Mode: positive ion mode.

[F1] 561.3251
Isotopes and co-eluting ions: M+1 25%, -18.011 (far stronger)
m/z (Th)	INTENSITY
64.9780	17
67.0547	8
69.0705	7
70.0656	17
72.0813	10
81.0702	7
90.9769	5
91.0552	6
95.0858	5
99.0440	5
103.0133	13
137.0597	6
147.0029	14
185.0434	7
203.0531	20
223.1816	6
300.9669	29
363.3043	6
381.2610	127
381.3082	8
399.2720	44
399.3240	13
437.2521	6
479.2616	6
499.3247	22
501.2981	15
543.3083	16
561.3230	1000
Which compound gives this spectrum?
Losses from the precursor: C6H10O5 to 399.2720, C6H12O6 to 381.2610. Fragments with one fitting formula: 81.0702 C6H9+, 72.0813 C4H10N+, 70.0656 C4H8N+, 69.0705 C5H9+, 67.0547 C5H7+. RT 5.9 min. Collision energy 40.

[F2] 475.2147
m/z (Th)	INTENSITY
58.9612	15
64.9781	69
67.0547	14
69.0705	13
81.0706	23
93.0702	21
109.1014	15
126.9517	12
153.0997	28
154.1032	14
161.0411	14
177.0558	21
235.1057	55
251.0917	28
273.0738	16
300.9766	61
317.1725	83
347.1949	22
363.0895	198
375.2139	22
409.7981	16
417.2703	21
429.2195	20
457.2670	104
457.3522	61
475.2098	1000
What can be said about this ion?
Fragments with one fitting formula: 109.1014 C8H13+, 93.0702 C7H9+, 81.0706 C6H9+, 69.0705 C5H9+, 67.0547 C5H7+. The spectrum may be mixed. RT 5.9 min. Collision energy 40.

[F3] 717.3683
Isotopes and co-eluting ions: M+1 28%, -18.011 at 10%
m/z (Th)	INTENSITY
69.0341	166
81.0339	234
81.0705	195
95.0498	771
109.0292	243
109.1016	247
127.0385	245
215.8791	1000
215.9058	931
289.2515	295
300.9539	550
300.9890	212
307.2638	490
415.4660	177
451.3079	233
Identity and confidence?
Fragments with one fitting formula: 109.1016 C8H13+, 109.0292 C6H5O2+, 95.0498 C6H7O+, 81.0705 C6H9+, 81.0339 C5H5O+, 69.0341 C4H5O+. RT 5.9 min. Collision energy 40.

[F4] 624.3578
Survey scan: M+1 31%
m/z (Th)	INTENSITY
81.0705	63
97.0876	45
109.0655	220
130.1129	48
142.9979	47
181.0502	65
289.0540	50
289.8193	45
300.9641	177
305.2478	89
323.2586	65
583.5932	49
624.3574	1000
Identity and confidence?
Ion formula probably C29H54NO13+. Another ion of the same compound would help confirm this. RT 5.9 min. Collision energy 40.
Fragment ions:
- m/z 624.3574 precursor
- m/z 323.2586 C20H35O3+
- m/z 305.2478 C20H33O2+
- m/z 181.0502 C9H9O4+
- m/z 142.9979 C5H3O5+
- m/z 109.0655 C7H9O+
- m/z 81.0705 C6H9+

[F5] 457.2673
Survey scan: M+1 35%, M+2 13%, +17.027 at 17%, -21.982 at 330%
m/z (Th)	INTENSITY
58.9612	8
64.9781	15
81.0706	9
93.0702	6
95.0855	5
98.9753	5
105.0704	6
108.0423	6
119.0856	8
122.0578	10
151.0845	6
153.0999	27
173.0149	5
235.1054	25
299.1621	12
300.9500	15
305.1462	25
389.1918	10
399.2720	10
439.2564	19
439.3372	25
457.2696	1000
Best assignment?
Fragments with one fitting formula: 119.0856 C9H11+, 105.0704 C8H9+, 95.0855 C7H11+, 93.0702 C7H9+, 81.0706 C6H9+. RT 6.0 min. Collision energy 40.

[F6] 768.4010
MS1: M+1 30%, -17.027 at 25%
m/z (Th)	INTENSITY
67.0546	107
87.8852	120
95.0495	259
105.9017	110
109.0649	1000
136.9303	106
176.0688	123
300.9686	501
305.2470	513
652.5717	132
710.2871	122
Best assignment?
Ion C35H62NO17+, likely [M+NH4]+ of C35H58O17; structure open. Another ion of the same compound would help confirm this. RT 6.0 min. Collision energy 40.
Fragment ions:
- m/z 305.2470 C20H33O2+
- m/z 300.9686 C6H5O14+
- m/z 109.0649 C7H9O+
- m/z 95.0495 C6H7O+
- m/z 67.0546 C5H7+

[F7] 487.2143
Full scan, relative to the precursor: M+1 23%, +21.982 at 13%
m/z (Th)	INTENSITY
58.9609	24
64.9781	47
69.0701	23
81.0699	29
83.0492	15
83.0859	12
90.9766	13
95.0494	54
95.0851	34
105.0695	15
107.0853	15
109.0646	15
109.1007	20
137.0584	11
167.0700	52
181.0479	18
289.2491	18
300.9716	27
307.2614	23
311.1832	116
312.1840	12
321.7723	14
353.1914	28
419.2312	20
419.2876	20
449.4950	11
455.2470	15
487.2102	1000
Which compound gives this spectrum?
Losses from the precursor: C6H8O6 to 311.1832. Fragments with one fitting formula: 109.1007 C8H13+, 107.0853 C8H11+, 105.0695 C8H9+, 95.0851 C7H11+, 95.0494 C6H7O+, 83.0859 C6H11+, 83.0492 C5H7O+, 81.0699 C6H9+, 69.0701 C5H9+. RT 6.0 min. Collision energy 40.

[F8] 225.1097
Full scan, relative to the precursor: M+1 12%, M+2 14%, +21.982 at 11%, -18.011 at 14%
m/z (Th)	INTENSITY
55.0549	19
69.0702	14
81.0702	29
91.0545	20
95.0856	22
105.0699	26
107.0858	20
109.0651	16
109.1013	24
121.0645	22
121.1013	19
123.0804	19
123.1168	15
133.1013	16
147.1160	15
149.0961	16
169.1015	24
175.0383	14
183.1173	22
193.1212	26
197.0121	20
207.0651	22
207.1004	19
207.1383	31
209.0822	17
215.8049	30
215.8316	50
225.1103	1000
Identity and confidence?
Ion formula probably C10H18NaO4+. This spectrum alone may not be enough to confirm it. RT 6.0 min. Collision energy 40.
Fragment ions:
- m/z 225.1103 precursor
- m/z 207.1004 C10H16NaO3+ (loss of H2O)
- m/z 149.0961 C10H13O+ (loss of H5NaO3)
- m/z 133.1013 C10H13+ (loss of H5NaO4)
- m/z 123.1168 C9H15+
- m/z 123.0804 C8H11O+
- m/z 121.1013 C9H13+
- m/z 121.0645 C8H9O+
- m/z 109.1013 C8H13+
- m/z 109.0651 C7H9O+
- m/z 107.0858 C8H11+
- m/z 105.0699 C8H9+
- m/z 95.0856 C7H11+
- m/z 91.0545 C7H7+
- m/z 81.0702 C6H9+
- m/z 69.0702 C5H9+
- m/z 55.0549 C4H7+

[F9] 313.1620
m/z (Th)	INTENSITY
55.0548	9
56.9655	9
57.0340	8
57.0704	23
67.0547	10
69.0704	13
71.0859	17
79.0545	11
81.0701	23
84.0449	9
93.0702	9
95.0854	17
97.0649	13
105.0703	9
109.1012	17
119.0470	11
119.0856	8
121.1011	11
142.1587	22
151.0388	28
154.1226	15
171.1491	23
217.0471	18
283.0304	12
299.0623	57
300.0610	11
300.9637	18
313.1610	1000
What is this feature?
Fragments with one fitting formula: 142.1587 C9H20N+, 121.1011 C9H13+, 119.0856 C9H11+, 109.1012 C8H13+, 105.0703 C8H9+, 97.0649 C6H9O+, 95.0854 C7H11+, 93.0702 C7H9+, 84.0449 C4H6NO+, 81.0701 C6H9+, 79.0545 C6H7+, 71.0859 C5H11+, 69.0704 C5H9+, 67.0547 C5H7+, 57.0704 C4H9+, 57.0340 C3H5O+, 55.0548 C4H7+. The spectrum may be mixed. RT 6.0 min. Collision energy 40.

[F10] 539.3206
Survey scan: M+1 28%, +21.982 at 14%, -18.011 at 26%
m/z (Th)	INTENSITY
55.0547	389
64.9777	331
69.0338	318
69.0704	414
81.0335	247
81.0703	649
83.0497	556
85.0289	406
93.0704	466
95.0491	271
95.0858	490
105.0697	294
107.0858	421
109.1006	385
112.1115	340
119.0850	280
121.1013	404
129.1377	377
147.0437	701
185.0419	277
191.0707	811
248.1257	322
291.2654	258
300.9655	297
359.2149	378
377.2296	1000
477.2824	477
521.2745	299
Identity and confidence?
Fragments with one fitting formula: 121.1013 C9H13+, 107.0858 C8H11+, 105.0697 C8H9+, 95.0858 C7H11+, 93.0704 C7H9+, 85.0289 C4H5O2+, 83.0497 C5H7O+, 81.0703 C6H9+, 69.0704 C5H9+, 69.0338 C4H5O+, 55.0547 C4H7+. RT 6.0 min. Collision energy 40.

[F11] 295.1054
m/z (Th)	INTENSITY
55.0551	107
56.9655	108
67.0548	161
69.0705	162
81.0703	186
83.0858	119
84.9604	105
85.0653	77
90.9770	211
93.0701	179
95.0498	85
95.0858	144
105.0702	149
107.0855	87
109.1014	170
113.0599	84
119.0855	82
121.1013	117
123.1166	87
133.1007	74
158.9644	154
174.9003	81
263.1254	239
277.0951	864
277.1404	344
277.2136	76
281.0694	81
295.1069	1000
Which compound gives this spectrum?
Losses from the precursor: H2O to 277.0951. Fragments with one fitting formula: 121.1013 C9H13+, 119.0855 C9H11+, 113.0599 C6H9O2+, 109.1014 C8H13+, 107.0855 C8H11+, 105.0702 C8H9+, 95.0858 C7H11+, 95.0498 C6H7O+, 93.0701 C7H9+, 85.0653 C5H9O+, 83.0858 C6H11+, 81.0703 C6H9+, 69.0705 C5H9+, 67.0548 C5H7+, 55.0551 C4H7+. The spectrum may be mixed. RT 6.0 min. Collision energy 40.

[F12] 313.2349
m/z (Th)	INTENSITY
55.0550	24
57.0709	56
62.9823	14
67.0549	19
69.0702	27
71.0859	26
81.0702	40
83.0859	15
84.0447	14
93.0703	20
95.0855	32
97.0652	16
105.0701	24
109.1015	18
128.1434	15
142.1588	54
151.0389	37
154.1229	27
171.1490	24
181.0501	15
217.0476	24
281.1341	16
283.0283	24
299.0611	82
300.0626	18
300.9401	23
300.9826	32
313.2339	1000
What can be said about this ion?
Fragments with one fitting formula: 142.1588 C9H20N+, 128.1434 C8H18N+, 109.1015 C8H13+, 105.0701 C8H9+, 97.0652 C6H9O+, 95.0855 C7H11+, 93.0703 C7H9+, 84.0447 C4H6NO+, 83.0859 C6H11+, 81.0702 C6H9+, 71.0859 C5H11+, 69.0702 C5H9+, 67.0549 C5H7+, 55.0550 C4H7+. The spectrum may be mixed. RT 6.0 min. Collision energy 40.

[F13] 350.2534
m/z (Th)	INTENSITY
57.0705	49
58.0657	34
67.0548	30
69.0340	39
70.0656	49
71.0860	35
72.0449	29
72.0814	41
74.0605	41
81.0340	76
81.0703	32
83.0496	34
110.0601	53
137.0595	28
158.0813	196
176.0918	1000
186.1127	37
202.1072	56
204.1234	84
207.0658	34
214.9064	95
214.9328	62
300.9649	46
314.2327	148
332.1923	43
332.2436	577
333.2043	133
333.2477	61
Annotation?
Ion C17H36NO6+, likely [M+H]+ of C17H35NO6; structure open. The spectrum may be mixed. RT 6.1 min. Collision energy 40.
Fragment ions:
- m/z 332.2436 C17H34NO5+ (loss of H2O)
- m/z 314.2327 C17H32NO4+ (loss of 2 H2O)
- m/z 204.1234 C9H18NO4+
- m/z 176.0918 C7H14NO4+
- m/z 158.0813 C7H12NO3+
- m/z 110.0601 C6H8NO+
- m/z 81.0340 C5H5O+
- m/z 74.0605 C3H8NO+
- m/z 72.0814 C4H10N+
- m/z 70.0656 C4H8N+
- m/z 57.0705 C4H9+
Possible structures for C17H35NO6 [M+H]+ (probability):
- 10% CCCCCCCCOCCCN1C(O)C(O)C(O)C(O)C1CO (in silico)
- 90% none of these

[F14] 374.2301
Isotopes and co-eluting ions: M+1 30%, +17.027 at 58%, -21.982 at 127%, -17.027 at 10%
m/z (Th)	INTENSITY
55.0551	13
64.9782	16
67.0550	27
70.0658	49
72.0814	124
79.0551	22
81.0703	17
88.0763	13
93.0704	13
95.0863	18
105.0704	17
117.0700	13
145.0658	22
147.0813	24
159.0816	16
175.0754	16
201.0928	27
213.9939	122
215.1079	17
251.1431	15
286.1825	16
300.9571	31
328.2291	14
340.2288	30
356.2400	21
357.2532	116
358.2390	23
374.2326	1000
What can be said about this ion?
Ion formula probably C20H33NNaO4+. Another ion of the same compound would help confirm this. RT 6.1 min. Collision energy 40.

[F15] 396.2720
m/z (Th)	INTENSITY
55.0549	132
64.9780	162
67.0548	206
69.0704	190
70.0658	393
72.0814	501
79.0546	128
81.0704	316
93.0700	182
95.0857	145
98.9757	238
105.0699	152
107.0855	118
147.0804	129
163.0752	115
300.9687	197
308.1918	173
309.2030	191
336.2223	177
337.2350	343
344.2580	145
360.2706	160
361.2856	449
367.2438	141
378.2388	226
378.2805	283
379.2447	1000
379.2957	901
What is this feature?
Ion formula probably C20H39NNaO5+. Another ion of the same compound would help confirm this. The spectrum may be mixed. RT 6.1 min. Collision energy 40.
Fragment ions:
- m/z 379.2447 C20H36NaO5+ (loss of NH3)
- m/z 337.2350 C18H34NaO4+ (loss of C2H5NO)
- m/z 309.2030 C16H30NaO4+ (loss of C4H9NO)
- m/z 163.0752 C10H11O2+
- m/z 147.0804 C10H11O+
- m/z 107.0855 C8H11+
- m/z 105.0699 C8H9+
- m/z 95.0857 C7H11+
- m/z 93.0700 C7H9+
- m/z 81.0704 C6H9+
- m/z 79.0546 C6H7+
- m/z 72.0814 C4H10N+
- m/z 70.0658 C4H8N+
- m/z 69.0704 C5H9+
- m/z 67.0548 C5H7+
- m/z 55.0549 C4H7+

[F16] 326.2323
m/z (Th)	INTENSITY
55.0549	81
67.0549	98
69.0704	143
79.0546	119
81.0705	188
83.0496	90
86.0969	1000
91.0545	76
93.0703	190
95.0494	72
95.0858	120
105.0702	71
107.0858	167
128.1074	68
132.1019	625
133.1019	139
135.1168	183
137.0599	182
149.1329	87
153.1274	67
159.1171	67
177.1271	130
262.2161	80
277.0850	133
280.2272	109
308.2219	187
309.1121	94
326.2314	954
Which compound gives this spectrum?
Ranked ion formulas (unconfirmed): C18H32NO4+ (92% of fragment height). If right, neutral C18H31NO4, [M+H]+. Assuming C18H32NO4+: peaks explained: 308.2219 C18H30NO3+, 280.2272 C17H30NO2+, 262.2161 C17H28NO+, 177.1271 C12H17O+, 159.1171 C12H15+, 153.1274 C10H17O+, 149.1329 C11H17+, 137.0599 C8H9O2+, 135.1168 C10H15+, 133.1019 C10H13+, 132.1019 C6H14NO2+, 128.1074 C7H14NO+, 107.0858 C8H11+, 105.0702 C8H9+, 95.0858 C7H11+, 95.0494 C6H7O+, 93.0703 C7H9+, 91.0545 C7H7+, 86.0969 C5H12N+, 83.0496 C5H7O+, 81.0705 C6H9+, 79.0546 C6H7+, 69.0704 C5H9+, 67.0549 C5H7+, 55.0549 C4H7+. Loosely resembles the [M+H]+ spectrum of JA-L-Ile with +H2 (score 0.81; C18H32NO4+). The spectrum may be mixed. RT 6.1 min. Collision energy 40.

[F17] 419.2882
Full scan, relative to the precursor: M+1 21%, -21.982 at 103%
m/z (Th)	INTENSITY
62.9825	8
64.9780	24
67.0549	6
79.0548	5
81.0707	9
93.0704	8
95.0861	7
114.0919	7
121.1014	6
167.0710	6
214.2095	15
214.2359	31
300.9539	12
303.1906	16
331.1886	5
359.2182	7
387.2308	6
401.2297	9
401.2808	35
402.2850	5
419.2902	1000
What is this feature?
The ion is C22H40N2NaO4+. Another ion of the same compound would help confirm this. RT 6.1 min. Collision energy 40.

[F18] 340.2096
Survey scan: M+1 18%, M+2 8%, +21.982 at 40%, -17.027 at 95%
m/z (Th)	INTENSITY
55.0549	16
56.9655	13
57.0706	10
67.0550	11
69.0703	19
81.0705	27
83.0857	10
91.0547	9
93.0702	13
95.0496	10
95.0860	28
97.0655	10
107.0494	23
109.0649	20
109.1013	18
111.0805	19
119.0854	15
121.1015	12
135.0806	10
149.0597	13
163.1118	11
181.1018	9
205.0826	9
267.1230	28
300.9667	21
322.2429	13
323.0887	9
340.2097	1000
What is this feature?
Fragments with one fitting formula: 121.1015 C9H13+, 119.0854 C9H11+, 109.1013 C8H13+, 107.0494 C7H7O+, 97.0655 C6H9O+, 95.0860 C7H11+, 95.0496 C6H7O+, 93.0702 C7H9+, 91.0547 C7H7+, 83.0857 C6H11+, 81.0705 C6H9+, 69.0703 C5H9+, 67.0550 C5H7+, 57.0706 C4H9+, 55.0549 C4H7+. RT 6.1 min. Collision energy 40.

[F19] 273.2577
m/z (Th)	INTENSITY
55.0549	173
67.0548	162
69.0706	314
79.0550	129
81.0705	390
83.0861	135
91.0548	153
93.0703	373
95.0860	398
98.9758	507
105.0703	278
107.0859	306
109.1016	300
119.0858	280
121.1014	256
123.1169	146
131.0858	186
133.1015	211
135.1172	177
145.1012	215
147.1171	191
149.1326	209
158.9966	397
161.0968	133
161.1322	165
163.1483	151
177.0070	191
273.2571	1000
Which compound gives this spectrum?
The ion is C20H33+. The spectrum may be mixed. RT 6.1 min. Collision energy 40.
Fragment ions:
- m/z 273.2571 precursor
- m/z 163.1483 C12H19+
- m/z 161.1322 C12H17+
- m/z 149.1326 C11H17+
- m/z 147.1171 C11H15+
- m/z 145.1012 C11H13+
- m/z 135.1172 C10H15+
- m/z 133.1015 C10H13+
- m/z 131.0858 C10H11+
- m/z 123.1169 C9H15+
- m/z 121.1014 C9H13+
- m/z 119.0858 C9H11+
- m/z 109.1016 C8H13+
- m/z 107.0859 C8H11+
- m/z 105.0703 C8H9+
- m/z 95.0860 C7H11+
- m/z 93.0703 C7H9+
- m/z 91.0548 C7H7+
- m/z 83.0861 C6H11+
- m/z 81.0705 C6H9+
- m/z 79.0550 C6H7+
- m/z 69.0706 C5H9+
- m/z 67.0548 C5H7+
- m/z 55.0549 C4H7+

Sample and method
Organism: Triticum aestivum
Instrument: Thermo Q Exactive HF-X Orbitrap
Sample metadata: material: grain; method: positive polarity, C18; strain: Zhoumai 22; extract: 80% methanol; chromatography: Reversed phase; Thermo Hypersil GOLD C18 (100 x 2.1mm, 1.9um); sample source: wheat grains
Project: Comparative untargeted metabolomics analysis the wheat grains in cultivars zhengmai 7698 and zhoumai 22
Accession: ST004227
